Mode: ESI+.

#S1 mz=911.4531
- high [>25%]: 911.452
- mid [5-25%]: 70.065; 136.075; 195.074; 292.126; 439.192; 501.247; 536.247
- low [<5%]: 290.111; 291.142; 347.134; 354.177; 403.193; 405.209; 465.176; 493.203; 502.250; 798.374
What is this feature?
Fragments with one fitting formula: 70.065 C4H8N+. Eluted at 10.1 min.

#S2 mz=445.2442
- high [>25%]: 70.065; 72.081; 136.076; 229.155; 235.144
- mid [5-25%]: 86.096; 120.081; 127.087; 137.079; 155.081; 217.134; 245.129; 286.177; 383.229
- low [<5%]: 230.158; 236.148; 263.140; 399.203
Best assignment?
Ranked ion formulas (unconfirmed): C23H33N4O5+ (score 0.45, explains 92%). Fragments with one fitting formula: 155.081 C7H11N2O2+, 136.076 C8H10NO+, 127.087 C6H11N2O+, 120.081 C8H10N+, 86.096 C5H12N+, 72.081 C4H10N+, 70.065 C4H8N+. Eluted at 10.1 min.

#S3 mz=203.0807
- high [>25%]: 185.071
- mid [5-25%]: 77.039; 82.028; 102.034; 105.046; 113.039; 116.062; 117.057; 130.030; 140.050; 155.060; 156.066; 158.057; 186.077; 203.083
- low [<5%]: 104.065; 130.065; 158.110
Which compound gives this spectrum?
[M+H]+ of C11H10N2O2; best candidate, uncertain: Vasicinone, O=c1c2ccccc2nc2n1CCC2O. (p = 0.64). Eluted at 10.2 min.
Possible structures for C11H10N2O2 [M+H]+ (probability): Vasicinone, O=c1c2ccccc2nc2n1CCC2O 0.64; other 0.36
Fragment ions: 77.039 = C6H5+; 102.034 = C7H4N+; 105.046 = C6H5N2+; 113.039 = C9H5+; 130.065 = C9H8N+; 140.050 = C10H6N+; 155.060 = C10H7N2+; 185.071 = C11H9N2O+; 203.083 = precursor

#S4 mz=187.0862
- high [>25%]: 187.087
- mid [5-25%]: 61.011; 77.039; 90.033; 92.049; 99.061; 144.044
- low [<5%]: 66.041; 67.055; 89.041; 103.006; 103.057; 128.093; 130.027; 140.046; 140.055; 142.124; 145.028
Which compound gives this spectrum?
Composition C11H11N2O+; not identified further. A better scan would help confirm this. Eluted at 10.2 min.

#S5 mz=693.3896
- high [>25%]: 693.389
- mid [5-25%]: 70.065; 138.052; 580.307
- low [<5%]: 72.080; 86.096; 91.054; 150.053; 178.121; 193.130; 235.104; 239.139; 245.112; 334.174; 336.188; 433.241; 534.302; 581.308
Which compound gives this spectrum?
Fragments with one fitting formula: 91.054 C7H7+, 72.080 C4H10N+, 70.065 C4H8N+. Eluted at 10.1 min.

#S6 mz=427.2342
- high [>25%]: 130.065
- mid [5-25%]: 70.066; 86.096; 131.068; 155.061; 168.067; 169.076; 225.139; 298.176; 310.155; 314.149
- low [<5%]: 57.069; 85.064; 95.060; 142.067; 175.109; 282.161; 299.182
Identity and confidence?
Ion formula probably C23H31N4O4+. (p = 0.51). Eluted at 10.1 min.
Fragment ions: 70.066 = C4H8N+; 86.096 = C5H12N+; 130.065 = C9H8N+; 169.076 = C11H9N2+; 225.139 = C15H17N2+; 298.176 = C14H24N3O4+; 310.155 = C18H20N3O2+

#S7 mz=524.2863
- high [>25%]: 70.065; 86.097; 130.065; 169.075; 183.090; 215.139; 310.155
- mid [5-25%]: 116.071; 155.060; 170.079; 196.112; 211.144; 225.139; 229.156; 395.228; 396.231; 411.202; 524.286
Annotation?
Fragments with one fitting formula: 130.065 C9H8N+, 116.071 C5H10NO2+, 86.097 C5H12N+, 70.065 C4H8N+. Eluted at 10.2 min.

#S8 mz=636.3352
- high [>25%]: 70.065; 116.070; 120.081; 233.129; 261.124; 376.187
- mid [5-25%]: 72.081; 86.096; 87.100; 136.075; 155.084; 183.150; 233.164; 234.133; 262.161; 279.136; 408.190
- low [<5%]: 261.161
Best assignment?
Fragments with one fitting formula: 136.075 C8H10NO+, 120.081 C8H10N+, 116.070 C5H10NO2+, 86.096 C5H12N+, 72.081 C4H10N+, 70.065 C4H8N+. Eluted at 10.1 min.

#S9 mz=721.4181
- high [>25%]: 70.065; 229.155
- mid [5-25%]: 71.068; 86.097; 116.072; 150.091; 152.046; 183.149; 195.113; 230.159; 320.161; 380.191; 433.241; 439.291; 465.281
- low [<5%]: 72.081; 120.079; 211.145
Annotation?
Fragments with one fitting formula: 150.091 C9H12NO+, 86.097 C5H12N+, 70.065 C4H8N+. Eluted at 10.1 min.

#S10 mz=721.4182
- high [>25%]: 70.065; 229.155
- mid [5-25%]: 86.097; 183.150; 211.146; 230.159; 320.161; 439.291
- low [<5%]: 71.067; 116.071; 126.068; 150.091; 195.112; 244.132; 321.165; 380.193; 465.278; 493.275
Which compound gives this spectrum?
Fragments with one fitting formula: 86.097 C5H12N+, 70.065 C4H8N+. Eluted at 10.2 min.

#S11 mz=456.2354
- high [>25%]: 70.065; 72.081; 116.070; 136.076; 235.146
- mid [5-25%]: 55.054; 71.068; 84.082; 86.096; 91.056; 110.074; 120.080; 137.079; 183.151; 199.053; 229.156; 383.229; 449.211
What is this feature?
Fragments with one fitting formula: 136.076 C8H10NO+, 120.080 C8H10N+, 116.070 C5H10NO2+, 86.096 C5H12N+, 72.081 C4H10N+, 70.065 C4H8N+, 55.054 C4H7+. Eluted at 10.1 min.

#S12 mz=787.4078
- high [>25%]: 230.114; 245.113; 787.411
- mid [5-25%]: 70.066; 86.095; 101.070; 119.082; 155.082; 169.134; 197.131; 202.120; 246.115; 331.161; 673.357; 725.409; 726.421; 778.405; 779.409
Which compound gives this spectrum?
Fragments with one fitting formula: 169.134 C9H17N2O+, 155.082 C7H11N2O2+, 119.082 C4H11N2O2+, 101.070 C4H9N2O+, 70.066 C4H8N+. Eluted at 10.2 min.

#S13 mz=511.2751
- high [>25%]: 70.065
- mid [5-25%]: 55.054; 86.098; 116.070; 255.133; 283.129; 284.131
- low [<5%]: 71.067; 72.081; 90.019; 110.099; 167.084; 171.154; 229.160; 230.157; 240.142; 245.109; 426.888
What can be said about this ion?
Ion C24H39N4O8+, likely [M+H]+ of C24H38N4O8; structure open. A better scan would help confirm this. (p = 0.89). Eluted at 10.2 min.
Fragment ions: 55.054 = C4H7+; 70.065 = C4H8N+; 72.081 = C4H10N+; 116.070 = C5H10NO2+; 283.129 = C13H19N2O5+

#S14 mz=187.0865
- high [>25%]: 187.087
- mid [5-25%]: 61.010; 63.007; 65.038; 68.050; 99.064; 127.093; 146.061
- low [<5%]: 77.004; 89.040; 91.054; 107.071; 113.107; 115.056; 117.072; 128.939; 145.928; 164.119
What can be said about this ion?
Ion formula probably C11H11N2O+. Eluted at 10.2 min.

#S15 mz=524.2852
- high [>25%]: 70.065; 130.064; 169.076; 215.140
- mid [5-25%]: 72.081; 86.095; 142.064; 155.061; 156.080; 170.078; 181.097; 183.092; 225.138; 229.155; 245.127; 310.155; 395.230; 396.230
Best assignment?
Fragments with one fitting formula: 72.081 C4H10N+, 70.065 C4H8N+. Eluted at 10.2 min.

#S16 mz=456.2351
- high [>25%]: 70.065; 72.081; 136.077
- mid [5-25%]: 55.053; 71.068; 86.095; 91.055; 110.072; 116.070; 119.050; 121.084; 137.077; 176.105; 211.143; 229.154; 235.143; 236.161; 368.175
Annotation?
Fragments with one fitting formula: 72.081 C4H10N+, 70.065 C4H8N+. Eluted at 10.1 min.

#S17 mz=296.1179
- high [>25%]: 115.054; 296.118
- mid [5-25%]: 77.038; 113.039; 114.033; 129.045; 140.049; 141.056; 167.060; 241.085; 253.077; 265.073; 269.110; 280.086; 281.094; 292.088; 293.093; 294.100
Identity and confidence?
Ion C20H14N3+, likely [M+H]+ of C20H13N3; structure open. A better scan would help confirm this. (p = 0.73). Eluted at 10.1 min.
Possible structures for C20H13N3 [M+H]+ (probability): 1-(quinolin-4-yl)-b-carboline, c1ccc2c(-c3nccc4c3[nH]c3ccccc34)ccnc2c1 0.12; 1-quinolin-5-yl-9H-pyrido[3,4-b]indole, c1cc(-c2nccc3c2[nH]c2ccccc23)c2cccnc2c1 0.08; Komarovinine, c1cnc2ccc(-c3nccc4c3[nH]c3ccccc34)cc2c1 0.08; 1-(Quinolin-8-yl)-9H-pyrido[3,4-b]indole, c1cnc2c(-c3nccc4c3[nH]c3ccccc34)cccc2c1 0.04; other 0.68
Fragment ions: 77.038 = C6H5+; 113.039 = C9H5+; 115.054 = C9H7+; 129.045 = C8H5N2+; 140.049 = C10H6N+; 167.060 = C11H7N2+; 280.086 = C19H10N3+; 281.094 = C19H11N3+•; 296.118 = precursor

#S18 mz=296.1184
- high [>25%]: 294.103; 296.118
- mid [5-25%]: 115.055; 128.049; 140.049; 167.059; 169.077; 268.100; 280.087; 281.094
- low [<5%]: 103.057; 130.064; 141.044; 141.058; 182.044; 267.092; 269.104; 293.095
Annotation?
Ion C20H14N3+, likely [M+H]+ of C20H13N3; structure open. (p = 0.94). Eluted at 10.1 min.
Fragment ions: 115.055 = C9H7+; 128.049 = C9H6N+; 140.049 = C10H6N+; 141.044 = C9H5N2+; 141.058 = C10H7N+•; 167.059 = C11H7N2+; 169.077 = C11H9N2+; 267.092 = C19H11N2+; 268.100 = C19H12N2+•; 280.087 = C19H10N3+; 296.118 = precursor

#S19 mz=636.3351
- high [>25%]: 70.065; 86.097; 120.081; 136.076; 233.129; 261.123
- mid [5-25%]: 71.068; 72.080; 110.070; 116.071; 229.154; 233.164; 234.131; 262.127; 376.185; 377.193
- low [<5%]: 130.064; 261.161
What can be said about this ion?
Fragments with one fitting formula: 136.076 C8H10NO+, 120.081 C8H10N+, 116.071 C5H10NO2+, 86.097 C5H12N+, 70.065 C4H8N+. Eluted at 10.1 min.

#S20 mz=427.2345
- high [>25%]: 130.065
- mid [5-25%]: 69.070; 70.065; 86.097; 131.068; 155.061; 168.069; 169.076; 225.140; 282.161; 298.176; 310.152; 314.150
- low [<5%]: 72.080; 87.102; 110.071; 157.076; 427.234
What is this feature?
Ion formula probably C23H31N4O4+. (p = 0.51). Eluted at 10.1 min.
Fragment ions: 69.070 = C5H9+; 70.065 = C4H8N+; 86.097 = C5H12N+; 130.065 = C9H8N+; 157.076 = C10H9N2+; 169.076 = C11H9N2+; 282.161 = C17H20N3O+; 298.176 = C14H24N3O4+; 314.150 = C17H20N3O3+; 427.234 = precursor

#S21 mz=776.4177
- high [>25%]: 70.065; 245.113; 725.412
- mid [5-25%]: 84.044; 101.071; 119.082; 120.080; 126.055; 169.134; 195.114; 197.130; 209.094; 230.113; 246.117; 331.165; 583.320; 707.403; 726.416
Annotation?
Ion formula probably C37H58N7O11+. (p = 0.56). Eluted at 10.2 min.
Fragment ions: 70.065 = C4H8N+; 84.044 = C4H6NO+; 101.071 = C4H9N2O+; 119.082 = C4H11N2O2+; 120.080 = C8H10N+; 126.055 = C6H8NO2+; 169.134 = C9H17N2O+; 230.113 = C9H16N3O4+; 245.113 = C10H17N2O5+; 331.165 = C18H23N2O4+

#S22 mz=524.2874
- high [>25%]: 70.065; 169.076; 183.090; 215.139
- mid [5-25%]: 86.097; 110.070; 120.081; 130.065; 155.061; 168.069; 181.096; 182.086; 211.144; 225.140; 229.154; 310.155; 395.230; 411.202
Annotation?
Fragments with one fitting formula: 155.061 C10H7N2+, 130.065 C9H8N+, 120.081 C8H10N+, 86.097 C5H12N+, 70.065 C4H8N+. Eluted at 10.1 min.

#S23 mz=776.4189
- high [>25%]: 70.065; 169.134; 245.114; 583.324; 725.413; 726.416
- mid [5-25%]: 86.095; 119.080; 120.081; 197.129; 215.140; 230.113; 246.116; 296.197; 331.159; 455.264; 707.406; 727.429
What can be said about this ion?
Ion formula probably C37H58N7O11+. (p = 0.56). Eluted at 10.2 min.
Fragment ions: 70.065 = C4H8N+; 86.095 = C5H12N+; 120.081 = C8H10N+; 169.134 = C9H17N2O+; 197.129 = C10H17N2O2+; 215.140 = C10H19N2O3+; 230.113 = C9H16N3O4+; 245.114 = C11H13N6O+; 296.197 = C15H26N3O3+; 331.159 = C12H27O10+

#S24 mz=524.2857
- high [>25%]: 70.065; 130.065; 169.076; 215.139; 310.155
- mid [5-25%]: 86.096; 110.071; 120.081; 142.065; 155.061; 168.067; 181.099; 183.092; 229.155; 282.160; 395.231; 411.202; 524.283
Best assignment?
Fragments with one fitting formula: 169.076 C11H9N2+, 155.061 C10H7N2+, 142.065 C10H8N+, 130.065 C9H8N+, 120.081 C8H10N+, 110.071 C5H8N3+, 86.096 C5H12N+, 70.065 C4H8N+. Eluted at 10.2 min.

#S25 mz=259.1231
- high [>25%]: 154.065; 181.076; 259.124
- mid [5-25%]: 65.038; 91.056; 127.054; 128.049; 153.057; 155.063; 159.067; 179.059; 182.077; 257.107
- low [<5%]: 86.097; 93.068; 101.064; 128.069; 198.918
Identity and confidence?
Ion formula probably C18H15N2+. A better scan would help confirm this. (p = 0.77). Eluted at 10.2 min.
Possible structures for C18H14N2 [M+H]+ (probability): Marinoquinoline C, c1ccc(Cc2nc3ccccc3c3cc[nH]c23)cc1 0.17; other 0.83
Fragment ions: 65.038 = C5H5+; 127.054 = C10H7+; 128.049 = C9H6N+; 153.057 = C11H7N+•; 154.065 = C11H8N+; 181.076 = C12H9N2+; 259.124 = precursor

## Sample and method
Organism: Pseudomonas aeruginosa
Acquired on: timsTOF Pro
Preparation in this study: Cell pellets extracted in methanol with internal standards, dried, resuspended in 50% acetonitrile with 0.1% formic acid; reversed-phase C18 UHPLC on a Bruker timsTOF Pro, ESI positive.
Strain: isolate CH4681
Method: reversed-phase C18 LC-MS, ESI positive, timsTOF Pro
Medium: LB medium
Extract: methanol
Material: bacterial cell pellet
Time: grown to OD600 about 2
Data set: Pseudomonas aeruginosa clinical isolates
